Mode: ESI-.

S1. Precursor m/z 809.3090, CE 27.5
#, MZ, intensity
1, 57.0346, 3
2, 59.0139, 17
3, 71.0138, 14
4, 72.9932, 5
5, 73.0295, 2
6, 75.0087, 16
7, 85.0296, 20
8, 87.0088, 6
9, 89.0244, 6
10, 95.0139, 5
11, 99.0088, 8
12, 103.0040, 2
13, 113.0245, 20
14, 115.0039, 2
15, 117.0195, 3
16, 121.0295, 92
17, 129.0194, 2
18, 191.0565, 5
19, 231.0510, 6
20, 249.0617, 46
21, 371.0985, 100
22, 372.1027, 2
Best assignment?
Low-mass fragments fit 113.0245 C5H5O3-, 99.0088 C4H3O3-, 95.0139 C5H3O2-, 89.0244 C3H5O3-, 87.0088 C3H3O3-, 85.0296 C4H5O2-, 75.0087 C2H3O3-, 71.0138 C3H3O2-, 59.0139 C2H3O2-. Possible markers: 113.0245 (hexuronic acid or hexose fragment).

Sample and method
Source given for the study: Crataegus pinnatifida
Mass spectrometer: Q Exactive
Study: Reference metabolome of Crataegus pinnatifida, several tissues, redundant spectra removed
